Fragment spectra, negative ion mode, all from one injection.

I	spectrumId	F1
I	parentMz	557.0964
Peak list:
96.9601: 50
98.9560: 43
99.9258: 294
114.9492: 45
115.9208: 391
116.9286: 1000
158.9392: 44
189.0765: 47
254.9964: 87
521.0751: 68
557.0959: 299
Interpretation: Likely inorganic or metal-containing ion. Confidence 0.80. Collision energy 27.5.

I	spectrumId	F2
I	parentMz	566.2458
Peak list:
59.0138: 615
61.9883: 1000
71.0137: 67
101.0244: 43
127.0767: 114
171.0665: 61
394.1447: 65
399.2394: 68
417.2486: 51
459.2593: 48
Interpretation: Best ion formula, uncertain: C24H40NO14-. Confidence 0.51. Collision energy 27.5.
Assigned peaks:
59.0138: C2H3O2-
71.0137: C3H3O2-
101.0244: C4H5O3-
127.0767: C7H11O2-
171.0665: C8H11O4-
399.2394: C21H35O7- loss of C3H5NO7

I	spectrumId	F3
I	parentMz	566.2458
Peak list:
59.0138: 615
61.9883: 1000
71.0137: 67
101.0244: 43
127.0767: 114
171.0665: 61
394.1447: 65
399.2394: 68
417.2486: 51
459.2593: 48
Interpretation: Best ion formula, uncertain: C24H40NO14-. Confidence 0.51. Collision energy 27.5.
Assigned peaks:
59.0138: C2H3O2-
71.0137: C3H3O2-
101.0244: C4H5O3-
127.0767: C7H11O2-
171.0665: C8H11O4-
399.2394: C21H35O7- loss of C3H5NO7

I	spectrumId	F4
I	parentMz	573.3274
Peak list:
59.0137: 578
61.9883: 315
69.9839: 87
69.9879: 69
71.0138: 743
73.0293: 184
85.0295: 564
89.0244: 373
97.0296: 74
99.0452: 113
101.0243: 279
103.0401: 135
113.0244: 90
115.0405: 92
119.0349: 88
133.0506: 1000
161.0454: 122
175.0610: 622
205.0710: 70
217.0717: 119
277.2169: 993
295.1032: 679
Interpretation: Best ion formula, uncertain: C29H49O11-. Confidence 0.76. Collision energy 27.5.
Assigned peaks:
59.0137: C2H3O2-
71.0138: C3H3O2-
73.0293: C3H5O2-
85.0295: C4H5O2-
89.0244: C3H5O3-
97.0296: C5H5O2-
99.0452: C5H7O2-
101.0243: C4H5O3-
103.0401: C4H7O3-
113.0244: C5H5O3-
115.0405: C5H7O3-
119.0349: C4H7O4-
133.0506: C5H9O4-
161.0454: C6H9O5-
175.0610: C7H11O5-
217.0717: C9H13O6-

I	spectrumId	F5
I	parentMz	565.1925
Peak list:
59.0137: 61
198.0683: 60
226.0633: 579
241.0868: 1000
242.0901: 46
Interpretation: C27H33O13-; most likely C27H34O13 as [M-H]-. No structure assigned. Collision energy 27.5.

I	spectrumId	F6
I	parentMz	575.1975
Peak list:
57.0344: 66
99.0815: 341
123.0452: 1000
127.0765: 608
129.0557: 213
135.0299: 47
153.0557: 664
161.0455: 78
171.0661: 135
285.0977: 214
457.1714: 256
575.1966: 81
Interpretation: Best ion formula, uncertain: C25H35O15-. Confidence 0.51. Collision energy 27.5.
Assigned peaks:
57.0344: C3H5O-
99.0815: C6H11O-
123.0452: C7H7O2-
127.0765: C7H11O2-
129.0557: C6H9O3-
135.0299: C4H7O5-
153.0557: C8H9O3-
161.0455: C6H9O5-
171.0661: C8H11O4-
575.1966: precursor

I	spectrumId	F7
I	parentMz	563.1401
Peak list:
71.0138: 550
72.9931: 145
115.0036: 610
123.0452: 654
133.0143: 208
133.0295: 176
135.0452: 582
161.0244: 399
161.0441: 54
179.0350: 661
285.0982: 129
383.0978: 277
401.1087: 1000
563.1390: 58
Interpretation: Ion formula C26H27O14-; adduct and structure open. Confidence 0.99. Collision energy 27.5.
Assigned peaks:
71.0138: C3H3O2-
72.9931: C2HO3-
115.0036: C4H3O4-
123.0452: C7H7O2-
133.0143: C4H5O5-
133.0295: C8H5O2-
135.0452: C8H7O2-
161.0244: C9H5O3-
179.0350: C9H7O4-
285.0982: C13H17O7-
563.1390: precursor

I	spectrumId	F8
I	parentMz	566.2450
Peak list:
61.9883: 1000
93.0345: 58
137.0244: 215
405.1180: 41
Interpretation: Small ions: 137.0244 C7H5O3-, 93.0345 C6H5O-. Collision energy 27.5.

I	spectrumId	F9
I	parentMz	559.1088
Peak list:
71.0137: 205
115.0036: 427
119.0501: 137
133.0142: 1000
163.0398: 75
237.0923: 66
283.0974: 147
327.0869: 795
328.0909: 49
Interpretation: Best ion formula, uncertain: C26H23O14-. Confidence 0.51. Collision energy 27.5.
Assigned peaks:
71.0137: C3H3O2-
115.0036: C4H3O4-
119.0501: C8H7O-
133.0142: C4H5O5-
163.0398: C9H7O3-
237.0923: C16H13O2-

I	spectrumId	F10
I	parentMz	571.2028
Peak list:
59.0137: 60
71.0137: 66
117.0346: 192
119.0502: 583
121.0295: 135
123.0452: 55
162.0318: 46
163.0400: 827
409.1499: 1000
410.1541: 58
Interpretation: C26H35O14-; most likely C26H36O14 as [M-H]-. No structure assigned. Confidence 0.99. Collision energy 27.5.
Assigned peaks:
59.0137: C2H3O2-
71.0137: C3H3O2-
117.0346: C8H5O-
119.0502: C8H7O-
121.0295: C7H5O2-
123.0452: C7H7O2-
163.0400: C9H7O3-

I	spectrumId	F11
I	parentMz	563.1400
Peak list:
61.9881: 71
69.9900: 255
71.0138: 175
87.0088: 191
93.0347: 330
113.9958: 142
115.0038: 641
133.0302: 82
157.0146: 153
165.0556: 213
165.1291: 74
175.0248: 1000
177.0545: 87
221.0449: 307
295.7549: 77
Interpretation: Best ion formula, uncertain: C26H27O14-. Confidence 0.74. Collision energy 27.5.
Assigned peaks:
71.0138: C3H3O2-
87.0088: C3H3O3-
93.0347: C6H5O-
113.9958: C4H2O4-•
115.0038: C4H3O4-
133.0302: C8H5O2-
157.0146: C6H5O5-
165.0556: C9H9O3-
165.1291: C11H17O-
175.0248: C6H7O6-

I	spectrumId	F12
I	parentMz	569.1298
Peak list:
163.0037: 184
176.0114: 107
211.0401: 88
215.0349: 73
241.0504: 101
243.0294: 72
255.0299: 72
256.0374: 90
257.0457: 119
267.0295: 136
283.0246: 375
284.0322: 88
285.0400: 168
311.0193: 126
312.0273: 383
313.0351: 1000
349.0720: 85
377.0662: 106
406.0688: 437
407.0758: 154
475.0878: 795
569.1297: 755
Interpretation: C28H25O13-; most likely C28H26O13 as [M-H]-. No structure assigned. Collision energy 27.5.

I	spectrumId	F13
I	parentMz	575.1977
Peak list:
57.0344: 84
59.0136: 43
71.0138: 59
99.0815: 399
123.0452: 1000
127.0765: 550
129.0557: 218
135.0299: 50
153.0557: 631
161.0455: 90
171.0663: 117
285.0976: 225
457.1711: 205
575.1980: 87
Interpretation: Best ion formula, uncertain: C25H35O15-. Confidence 0.51. Collision energy 27.5.
Assigned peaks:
57.0344: C3H5O-
59.0136: C2H3O2-
71.0138: C3H3O2-
99.0815: C6H11O-
123.0452: C7H7O2-
127.0765: C7H11O2-
129.0557: C6H9O3-
135.0299: C4H7O5-
153.0557: C8H9O3-
161.0455: C6H9O5-
171.0663: C8H11O4-
575.1980: precursor

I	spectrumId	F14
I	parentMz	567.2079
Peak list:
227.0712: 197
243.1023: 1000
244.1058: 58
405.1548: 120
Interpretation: C27H35O13-; most likely C27H36O13 as [M-H]-. No structure assigned. Collision energy 27.5.

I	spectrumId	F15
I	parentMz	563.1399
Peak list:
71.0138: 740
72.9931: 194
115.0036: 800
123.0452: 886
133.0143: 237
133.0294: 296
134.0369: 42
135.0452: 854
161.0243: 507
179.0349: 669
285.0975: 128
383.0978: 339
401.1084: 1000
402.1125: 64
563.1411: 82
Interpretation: Ion formula C26H27O14-; adduct and structure open. Confidence 0.99. Collision energy 27.5.
Assigned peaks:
71.0138: C3H3O2-
72.9931: C2HO3-
115.0036: C4H3O4-
123.0452: C7H7O2-
133.0143: C4H5O5-
133.0294: C8H5O2-
135.0452: C8H7O2-
161.0243: C9H5O3-
179.0349: C9H7O4-
563.1411: precursor

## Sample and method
Species named by the depositors: Bletilla striata
Mass spectrometer: Q Exactive
Data set: Reference metabolome of Bletilla striata, several tissues, redundant spectra removed
